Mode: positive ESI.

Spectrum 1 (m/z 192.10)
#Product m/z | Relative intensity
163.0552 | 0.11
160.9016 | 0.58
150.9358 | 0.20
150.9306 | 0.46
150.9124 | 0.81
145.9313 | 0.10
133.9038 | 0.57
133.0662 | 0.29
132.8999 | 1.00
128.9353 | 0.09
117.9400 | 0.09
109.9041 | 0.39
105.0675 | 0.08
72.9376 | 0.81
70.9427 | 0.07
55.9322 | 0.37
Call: Reads as inorganic or metal-containing ion. A better scan would help confirm this. Confidence 0.78. RT = 2.6 min

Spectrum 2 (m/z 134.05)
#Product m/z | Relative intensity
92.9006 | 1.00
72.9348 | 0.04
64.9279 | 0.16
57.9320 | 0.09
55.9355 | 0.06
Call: Reads as inorganic or metal-containing ion. Confidence 0.80. RT = 2.5 min

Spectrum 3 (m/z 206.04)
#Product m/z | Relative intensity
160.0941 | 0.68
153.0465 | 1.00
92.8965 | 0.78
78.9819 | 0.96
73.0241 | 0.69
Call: Reads as inorganic or metal-containing ion. A better scan would help confirm this. Confidence 0.78. RT = 2.6 min

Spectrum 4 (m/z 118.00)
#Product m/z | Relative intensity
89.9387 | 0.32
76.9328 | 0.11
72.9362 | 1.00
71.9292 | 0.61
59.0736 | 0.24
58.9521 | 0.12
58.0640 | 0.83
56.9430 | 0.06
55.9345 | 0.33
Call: Reads as inorganic or metal-containing ion. Confidence 0.80. RT = 2.6 min

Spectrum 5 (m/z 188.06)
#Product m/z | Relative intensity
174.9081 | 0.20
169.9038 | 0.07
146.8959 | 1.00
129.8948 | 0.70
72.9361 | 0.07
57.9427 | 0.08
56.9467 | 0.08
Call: Reads as inorganic or metal-containing ion. Confidence 0.80. RT = 2.6 min

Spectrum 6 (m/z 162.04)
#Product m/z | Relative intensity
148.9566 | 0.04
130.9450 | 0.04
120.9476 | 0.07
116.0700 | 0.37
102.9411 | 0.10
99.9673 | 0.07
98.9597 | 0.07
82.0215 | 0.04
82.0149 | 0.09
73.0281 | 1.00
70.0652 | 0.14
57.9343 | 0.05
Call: No confident match or formula. RT = 2.6 min

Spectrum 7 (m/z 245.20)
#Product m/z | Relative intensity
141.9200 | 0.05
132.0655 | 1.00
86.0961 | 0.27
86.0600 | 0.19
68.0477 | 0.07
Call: Reads as inorganic or metal-containing ion. A better scan would help confirm this. Confidence 0.78. RT = 2.6 min

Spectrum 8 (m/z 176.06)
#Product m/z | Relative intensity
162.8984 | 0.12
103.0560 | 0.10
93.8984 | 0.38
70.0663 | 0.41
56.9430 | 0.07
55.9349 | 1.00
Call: Reads as inorganic or metal-containing ion. A better scan would help confirm this. Confidence 0.78. RT = 2.5 min

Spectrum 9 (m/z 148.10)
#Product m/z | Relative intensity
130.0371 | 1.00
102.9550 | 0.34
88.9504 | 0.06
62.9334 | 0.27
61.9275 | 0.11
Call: Reads as inorganic or metal-containing ion. A better scan would help confirm this. Confidence 0.78. RT = 2.5 min

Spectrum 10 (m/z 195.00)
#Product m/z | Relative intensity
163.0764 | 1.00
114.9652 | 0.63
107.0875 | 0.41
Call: Reads as inorganic or metal-containing ion. A better scan would help confirm this. Confidence 0.78. RT = 2.6 min

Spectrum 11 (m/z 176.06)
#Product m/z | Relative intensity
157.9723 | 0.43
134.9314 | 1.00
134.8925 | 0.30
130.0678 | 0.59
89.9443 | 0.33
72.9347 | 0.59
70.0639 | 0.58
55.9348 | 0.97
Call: Reads as inorganic or metal-containing ion. A better scan would help confirm this. Confidence 0.78. RT = 2.6 min

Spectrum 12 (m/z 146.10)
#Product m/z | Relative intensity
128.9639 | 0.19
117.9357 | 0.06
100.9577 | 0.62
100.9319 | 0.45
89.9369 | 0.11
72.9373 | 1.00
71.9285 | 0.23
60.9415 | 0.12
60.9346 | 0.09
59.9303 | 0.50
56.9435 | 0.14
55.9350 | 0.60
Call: Reads as inorganic or metal-containing ion. Confidence 0.80. RT = 2.6 min

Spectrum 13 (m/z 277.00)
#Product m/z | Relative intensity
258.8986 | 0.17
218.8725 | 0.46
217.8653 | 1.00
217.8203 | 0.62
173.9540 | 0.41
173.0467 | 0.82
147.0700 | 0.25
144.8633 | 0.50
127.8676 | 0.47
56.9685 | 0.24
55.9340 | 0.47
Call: Reads as inorganic or metal-containing ion. A better scan would help confirm this. Confidence 0.78. RT = 2.6 min

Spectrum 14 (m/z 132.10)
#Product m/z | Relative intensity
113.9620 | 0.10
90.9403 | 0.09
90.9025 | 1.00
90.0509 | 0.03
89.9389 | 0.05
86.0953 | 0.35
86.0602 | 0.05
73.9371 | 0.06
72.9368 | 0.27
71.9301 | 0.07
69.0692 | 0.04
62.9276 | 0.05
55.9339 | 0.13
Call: Unassigned. The spectrum may be mixed. RT = 2.6 min

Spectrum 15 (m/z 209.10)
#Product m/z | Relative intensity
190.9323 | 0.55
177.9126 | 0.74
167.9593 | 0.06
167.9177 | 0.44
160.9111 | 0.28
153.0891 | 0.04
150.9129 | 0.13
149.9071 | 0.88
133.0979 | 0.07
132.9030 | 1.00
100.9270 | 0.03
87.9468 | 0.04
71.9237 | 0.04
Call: Reads as inorganic or metal-containing ion. Confidence 0.80. RT = 2.6 min

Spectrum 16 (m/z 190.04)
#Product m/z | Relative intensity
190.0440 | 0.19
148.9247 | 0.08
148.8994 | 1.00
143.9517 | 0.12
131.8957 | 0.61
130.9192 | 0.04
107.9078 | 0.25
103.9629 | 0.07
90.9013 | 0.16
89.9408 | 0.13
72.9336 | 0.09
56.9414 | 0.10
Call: Reads as inorganic or metal-containing ion. Confidence 0.80. RT = 2.6 min

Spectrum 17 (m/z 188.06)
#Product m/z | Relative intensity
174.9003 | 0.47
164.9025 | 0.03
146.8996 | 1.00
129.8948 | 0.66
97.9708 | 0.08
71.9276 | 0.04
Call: Reads as inorganic or metal-containing ion. Confidence 0.80. The spectrum may be mixed. RT = 2.5 min

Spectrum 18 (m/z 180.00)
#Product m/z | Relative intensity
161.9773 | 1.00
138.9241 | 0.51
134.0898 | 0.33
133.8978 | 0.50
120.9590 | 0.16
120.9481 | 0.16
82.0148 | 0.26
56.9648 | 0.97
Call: Reads as inorganic or metal-containing ion. Confidence 0.80. RT = 2.6 min

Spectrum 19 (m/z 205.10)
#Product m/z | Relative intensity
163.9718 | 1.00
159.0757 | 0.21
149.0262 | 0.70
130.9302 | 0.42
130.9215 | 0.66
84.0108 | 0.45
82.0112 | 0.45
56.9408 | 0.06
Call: Reads as inorganic or metal-containing ion. A better scan would help confirm this. Confidence 0.78. RT = 2.6 min

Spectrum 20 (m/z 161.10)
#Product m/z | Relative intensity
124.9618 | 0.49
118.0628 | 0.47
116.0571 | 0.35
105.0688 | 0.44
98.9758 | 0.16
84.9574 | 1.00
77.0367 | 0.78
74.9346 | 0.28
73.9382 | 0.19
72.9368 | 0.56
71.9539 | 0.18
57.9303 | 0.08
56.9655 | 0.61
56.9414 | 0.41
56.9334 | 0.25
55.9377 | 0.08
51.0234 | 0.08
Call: Reads as inorganic or metal-containing ion. A better scan would help confirm this. Confidence 0.78. The spectrum may be mixed. RT = 2.6 min

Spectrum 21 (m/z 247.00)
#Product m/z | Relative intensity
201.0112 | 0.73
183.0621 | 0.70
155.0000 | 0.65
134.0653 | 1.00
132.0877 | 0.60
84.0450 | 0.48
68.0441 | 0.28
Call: Reads as inorganic or metal-containing ion. A better scan would help confirm this. Confidence 0.78. RT = 2.6 min

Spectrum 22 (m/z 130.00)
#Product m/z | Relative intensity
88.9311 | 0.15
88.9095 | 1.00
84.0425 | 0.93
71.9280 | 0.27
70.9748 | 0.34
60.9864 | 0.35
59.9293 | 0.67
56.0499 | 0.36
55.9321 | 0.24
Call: Reads as inorganic or metal-containing ion. Confidence 0.80. RT = 2.6 min

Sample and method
Species: Mus musculus
Mass spectrometer: ABI Sciex 5600 TripleTOF
Study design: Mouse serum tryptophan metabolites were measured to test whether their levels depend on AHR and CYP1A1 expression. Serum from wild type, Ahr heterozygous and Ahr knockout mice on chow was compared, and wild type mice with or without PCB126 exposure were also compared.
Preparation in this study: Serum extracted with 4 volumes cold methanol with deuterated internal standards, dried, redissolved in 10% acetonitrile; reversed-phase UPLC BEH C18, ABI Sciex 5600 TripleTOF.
Treatment: PCB126
Genotype: wild type
Material: serum
This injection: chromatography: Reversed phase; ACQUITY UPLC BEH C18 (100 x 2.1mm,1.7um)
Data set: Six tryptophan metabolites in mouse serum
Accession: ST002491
